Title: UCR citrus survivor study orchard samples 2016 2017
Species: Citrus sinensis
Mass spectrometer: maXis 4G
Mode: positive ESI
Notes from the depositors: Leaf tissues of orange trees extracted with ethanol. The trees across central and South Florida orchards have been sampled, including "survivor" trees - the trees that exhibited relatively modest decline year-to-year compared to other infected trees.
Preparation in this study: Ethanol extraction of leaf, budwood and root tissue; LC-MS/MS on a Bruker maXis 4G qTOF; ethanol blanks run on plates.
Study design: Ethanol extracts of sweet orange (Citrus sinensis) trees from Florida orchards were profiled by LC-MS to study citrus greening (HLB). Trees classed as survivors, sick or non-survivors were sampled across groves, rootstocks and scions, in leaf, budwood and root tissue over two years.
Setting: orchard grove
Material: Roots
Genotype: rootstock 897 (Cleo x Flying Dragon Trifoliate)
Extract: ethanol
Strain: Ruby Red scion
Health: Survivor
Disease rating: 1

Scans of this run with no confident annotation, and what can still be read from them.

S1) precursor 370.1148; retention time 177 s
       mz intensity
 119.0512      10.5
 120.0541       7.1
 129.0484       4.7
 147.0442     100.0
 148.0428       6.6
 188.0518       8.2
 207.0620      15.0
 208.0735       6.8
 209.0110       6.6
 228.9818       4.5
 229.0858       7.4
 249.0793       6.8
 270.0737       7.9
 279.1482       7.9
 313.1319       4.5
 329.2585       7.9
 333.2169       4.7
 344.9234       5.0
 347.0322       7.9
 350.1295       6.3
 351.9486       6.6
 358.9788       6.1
C16H20NO9+; most likely C16H16O9 as [M+NH4]+. No structure assigned. This scan alone may not settle the call.
Candidates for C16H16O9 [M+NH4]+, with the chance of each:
  COC(=O)CC(C(=O)O)C(OC(=O)C=Cc1ccc(O)cc1)C(=O)O, p=0.10
  COC(=O)C(CC(=O)O)C(OC(=O)C=Cc1ccc(O)cc1)C(=O)O (in silico), p=0.03
  none of these, p=0.87
Peak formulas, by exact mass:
  147.0442: C9H7O2+
  229.0858: C14H13O3+ (loss of C2H7NO6)

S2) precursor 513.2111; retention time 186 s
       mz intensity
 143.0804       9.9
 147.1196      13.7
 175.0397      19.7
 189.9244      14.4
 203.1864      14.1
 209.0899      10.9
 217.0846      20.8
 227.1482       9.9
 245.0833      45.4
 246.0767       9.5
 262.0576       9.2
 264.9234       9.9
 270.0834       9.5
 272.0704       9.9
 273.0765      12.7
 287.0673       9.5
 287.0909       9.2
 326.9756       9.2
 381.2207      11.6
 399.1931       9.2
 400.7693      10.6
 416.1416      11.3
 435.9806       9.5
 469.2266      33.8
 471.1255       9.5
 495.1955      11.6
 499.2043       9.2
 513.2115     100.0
Best ion formula, uncertain: C26H34NaO9+. This scan alone may not settle the call.

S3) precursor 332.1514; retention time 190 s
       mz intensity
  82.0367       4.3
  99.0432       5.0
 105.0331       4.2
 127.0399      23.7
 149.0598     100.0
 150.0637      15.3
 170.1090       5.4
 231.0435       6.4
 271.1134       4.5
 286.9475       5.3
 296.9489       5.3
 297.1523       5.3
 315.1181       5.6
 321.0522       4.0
Likely Diethylene glycol dibenzoate, O=C(OCCOCCOC(=O)c1ccccc1)c1ccccc1 (C18H18O5, [M+NH4]+). This scan alone may not settle the call.
Candidates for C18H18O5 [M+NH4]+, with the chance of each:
  Diethylene glycol dibenzoate, O=C(OCCOCCOC(=O)c1ccccc1)c1ccccc1, p=0.72
  none of these, p=0.28
Peak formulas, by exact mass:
  99.0432: C5H7O2+
  105.0331: C7H5O+ benzoyl
  127.0399: C6H7O3+
  149.0598: C9H9O2+ (loss of C9H13NO3)

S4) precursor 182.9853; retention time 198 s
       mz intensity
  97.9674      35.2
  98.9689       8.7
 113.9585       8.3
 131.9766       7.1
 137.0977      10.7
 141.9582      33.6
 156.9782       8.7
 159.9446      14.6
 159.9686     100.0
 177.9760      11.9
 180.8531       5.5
Reads as inorganic or metal-containing ion.

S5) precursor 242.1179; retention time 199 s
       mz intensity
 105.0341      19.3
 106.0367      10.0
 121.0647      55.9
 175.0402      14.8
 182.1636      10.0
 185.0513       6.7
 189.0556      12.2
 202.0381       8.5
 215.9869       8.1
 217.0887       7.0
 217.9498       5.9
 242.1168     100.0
The ion is C15H16NO2+.

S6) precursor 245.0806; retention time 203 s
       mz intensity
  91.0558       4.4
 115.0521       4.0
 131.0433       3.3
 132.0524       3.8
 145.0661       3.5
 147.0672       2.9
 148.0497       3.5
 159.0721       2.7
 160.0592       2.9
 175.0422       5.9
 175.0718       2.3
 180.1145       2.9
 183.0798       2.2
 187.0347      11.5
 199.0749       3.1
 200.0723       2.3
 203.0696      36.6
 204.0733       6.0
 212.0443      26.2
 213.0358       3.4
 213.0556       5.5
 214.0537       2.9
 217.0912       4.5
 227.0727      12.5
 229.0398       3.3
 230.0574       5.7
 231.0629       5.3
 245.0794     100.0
The ion is C14H13O4+.

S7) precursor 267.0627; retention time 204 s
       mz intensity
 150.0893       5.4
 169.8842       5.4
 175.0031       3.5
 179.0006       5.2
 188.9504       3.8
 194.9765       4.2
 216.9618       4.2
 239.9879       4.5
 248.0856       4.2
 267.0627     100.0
The ion is C14H12NaO4+. Another ion of the same compound would help confirm this.

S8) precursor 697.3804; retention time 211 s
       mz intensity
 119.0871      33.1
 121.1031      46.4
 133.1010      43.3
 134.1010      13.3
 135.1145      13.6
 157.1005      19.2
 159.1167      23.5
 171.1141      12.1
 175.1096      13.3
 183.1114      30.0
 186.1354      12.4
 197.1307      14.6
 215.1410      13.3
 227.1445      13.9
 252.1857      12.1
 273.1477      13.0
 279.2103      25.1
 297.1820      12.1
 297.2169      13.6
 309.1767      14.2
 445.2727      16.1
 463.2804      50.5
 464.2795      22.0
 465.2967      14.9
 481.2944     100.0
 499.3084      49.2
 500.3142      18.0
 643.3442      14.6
Best ion formula, uncertain: C36H57O13+. This scan alone may not settle the call.

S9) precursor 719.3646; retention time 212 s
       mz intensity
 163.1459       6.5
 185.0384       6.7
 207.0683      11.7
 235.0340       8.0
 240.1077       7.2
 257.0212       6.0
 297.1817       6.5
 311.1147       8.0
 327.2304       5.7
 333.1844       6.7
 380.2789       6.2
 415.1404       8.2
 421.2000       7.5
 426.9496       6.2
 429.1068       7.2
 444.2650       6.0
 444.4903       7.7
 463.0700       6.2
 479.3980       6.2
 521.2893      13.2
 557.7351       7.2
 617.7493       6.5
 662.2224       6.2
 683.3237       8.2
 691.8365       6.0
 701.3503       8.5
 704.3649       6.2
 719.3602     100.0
Best ion formula, uncertain: C36H56NaO13+. This scan alone may not settle the call.

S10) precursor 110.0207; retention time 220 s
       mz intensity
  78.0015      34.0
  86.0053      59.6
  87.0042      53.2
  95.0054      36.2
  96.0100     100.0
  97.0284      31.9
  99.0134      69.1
Likely magnesium adduct ion: MgC2H4N3O+. This scan alone may not settle the call.

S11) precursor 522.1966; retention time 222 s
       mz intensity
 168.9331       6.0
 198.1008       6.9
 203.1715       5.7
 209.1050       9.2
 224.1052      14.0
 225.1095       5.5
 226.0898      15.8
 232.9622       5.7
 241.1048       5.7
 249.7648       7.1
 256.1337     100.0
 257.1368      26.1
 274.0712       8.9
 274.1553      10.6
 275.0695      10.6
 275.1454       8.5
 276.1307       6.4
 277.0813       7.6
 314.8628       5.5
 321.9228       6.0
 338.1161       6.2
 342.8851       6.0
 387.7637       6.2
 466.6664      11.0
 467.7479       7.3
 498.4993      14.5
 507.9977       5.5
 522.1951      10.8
C25H32NO11+; most likely C25H31NO11 as [M+H]+. No structure assigned. This scan alone may not settle the call.
Candidates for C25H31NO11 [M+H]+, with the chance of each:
  COc1c(C=CC(C)(C)OC2OC(COC(=O)CC(=O)O)C(O)C(O)C2O)c(=O)n(C)c2ccccc12 (in silico), p=0.10
  none of these, p=0.90
Peak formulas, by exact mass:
  224.1052: C15H14NO+
  226.0898: C7H16NO7+
  241.1048: C12H17O5+
  256.1337: C16H18NO2+
  274.0712: C14H12NO5+
  275.0695: C18H11O3+
  522.1951: C25H32NO11+ precursor

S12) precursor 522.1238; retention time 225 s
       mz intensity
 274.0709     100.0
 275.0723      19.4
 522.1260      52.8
Ranked ion formulas (unconfirmed): C16H29NO16P+ (76% of fragment height); C15H30N3O13P2+ (79% of fragment height).

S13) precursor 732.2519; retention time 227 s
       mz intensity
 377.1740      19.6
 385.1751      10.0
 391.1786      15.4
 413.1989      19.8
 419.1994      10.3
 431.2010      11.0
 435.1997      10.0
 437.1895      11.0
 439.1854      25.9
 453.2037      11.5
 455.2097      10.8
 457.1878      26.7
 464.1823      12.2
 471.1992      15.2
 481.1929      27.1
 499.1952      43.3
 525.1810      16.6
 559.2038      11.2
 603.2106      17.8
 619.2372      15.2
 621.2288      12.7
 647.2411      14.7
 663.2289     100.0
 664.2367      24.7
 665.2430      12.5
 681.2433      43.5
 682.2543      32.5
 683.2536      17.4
Losses from the precursor: C5H7NO3 to 603.2106. Ranked ion formulas (unconfirmed): C35H42NO16+ (96% of fragment height).

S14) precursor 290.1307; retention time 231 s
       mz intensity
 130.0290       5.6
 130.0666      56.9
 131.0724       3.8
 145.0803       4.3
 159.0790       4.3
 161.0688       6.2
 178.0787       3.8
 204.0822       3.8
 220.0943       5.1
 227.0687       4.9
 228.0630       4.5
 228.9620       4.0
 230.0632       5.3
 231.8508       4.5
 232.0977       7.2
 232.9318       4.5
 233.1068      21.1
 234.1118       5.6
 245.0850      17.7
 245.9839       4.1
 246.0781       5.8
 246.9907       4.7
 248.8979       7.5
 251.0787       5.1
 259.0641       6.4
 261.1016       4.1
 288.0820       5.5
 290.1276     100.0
Best ion formula, uncertain: C18H16N3O+. This scan alone may not settle the call.

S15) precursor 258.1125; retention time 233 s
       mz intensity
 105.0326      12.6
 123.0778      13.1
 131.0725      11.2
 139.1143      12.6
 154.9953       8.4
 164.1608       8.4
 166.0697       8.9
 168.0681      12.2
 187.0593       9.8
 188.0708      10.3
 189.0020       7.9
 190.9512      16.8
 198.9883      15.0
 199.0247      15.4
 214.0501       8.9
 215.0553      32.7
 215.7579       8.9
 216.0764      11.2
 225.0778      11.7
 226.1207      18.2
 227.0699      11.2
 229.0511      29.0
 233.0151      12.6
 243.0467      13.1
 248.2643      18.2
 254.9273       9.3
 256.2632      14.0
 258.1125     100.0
Best ion formula, uncertain: C15H16NO3+.

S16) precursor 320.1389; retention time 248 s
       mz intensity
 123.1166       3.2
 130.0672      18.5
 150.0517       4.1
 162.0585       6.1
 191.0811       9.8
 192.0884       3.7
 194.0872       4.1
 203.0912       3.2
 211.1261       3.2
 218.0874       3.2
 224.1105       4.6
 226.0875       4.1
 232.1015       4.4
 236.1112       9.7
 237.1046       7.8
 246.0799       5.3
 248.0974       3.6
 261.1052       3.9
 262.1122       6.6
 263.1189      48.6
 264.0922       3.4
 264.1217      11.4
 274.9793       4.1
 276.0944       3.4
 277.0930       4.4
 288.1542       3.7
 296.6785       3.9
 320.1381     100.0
C19H18N3O2+; most likely C19H17N3O2 as [M+H]+. No structure assigned. This scan alone may not settle the call.
Peak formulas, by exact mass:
  191.0811: C10H11N2O2+ (loss of C9H7N)
  226.0875: C14H12NO2+ (loss of C5H6N2)
  263.1189: C17H15N2O+ (loss of C2H3NO)
  320.1381: C19H18N3O2+ precursor

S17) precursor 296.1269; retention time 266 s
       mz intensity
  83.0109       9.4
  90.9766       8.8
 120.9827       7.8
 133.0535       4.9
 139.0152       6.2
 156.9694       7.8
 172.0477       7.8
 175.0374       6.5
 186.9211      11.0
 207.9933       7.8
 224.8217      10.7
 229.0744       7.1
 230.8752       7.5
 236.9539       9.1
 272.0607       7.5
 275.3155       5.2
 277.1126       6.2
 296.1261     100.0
The ion is C16H19NNaO3+. Another ion of the same compound would help confirm this.

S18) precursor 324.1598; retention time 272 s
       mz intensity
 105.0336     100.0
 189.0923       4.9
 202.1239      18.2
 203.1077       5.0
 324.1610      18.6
Best ion formula, uncertain: C20H22NO3+.
Peak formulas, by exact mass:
  105.0336: C7H5O+
  189.0923: C12H13O2+ (loss of C8H9NO)
  202.1239: C13H16NO+ (loss of C7H6O2)
  203.1077: C13H15O2+ (loss of C7H7NO)
  324.1610: C20H22NO3+ precursor

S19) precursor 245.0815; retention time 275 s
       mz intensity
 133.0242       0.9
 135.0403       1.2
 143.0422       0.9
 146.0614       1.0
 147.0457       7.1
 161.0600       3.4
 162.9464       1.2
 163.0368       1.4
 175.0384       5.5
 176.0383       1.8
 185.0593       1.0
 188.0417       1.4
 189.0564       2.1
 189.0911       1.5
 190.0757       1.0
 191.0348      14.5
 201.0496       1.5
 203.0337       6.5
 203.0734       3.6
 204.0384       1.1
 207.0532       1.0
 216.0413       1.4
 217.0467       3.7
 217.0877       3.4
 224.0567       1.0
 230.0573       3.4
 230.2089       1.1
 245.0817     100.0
The ion is C14H13O4+. This scan alone may not settle the call.
Candidates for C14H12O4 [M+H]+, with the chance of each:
  C=C(C)C1Cc2c(cc(O)c3ccc(=O)oc23)O1, p=0.11
  C=C(C)C1Cc2c(cc3oc(=O)ccc3c2O)O1, p=0.09
  none of these, p=0.80
Peak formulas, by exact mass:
  161.0600: C10H9O2+ (loss of C4H4O2)
  175.0384: C10H7O3+ (loss of C4H6O)
  185.0593: C12H9O2+ (loss of C2H4O2)
  189.0911: C12H13O2+ (loss of C2O2)
  191.0348: C10H7O4+ (loss of C4H6)
  203.0337: C11H7O4+ (loss of C3H6)
  245.0817: C14H13O4+ precursor
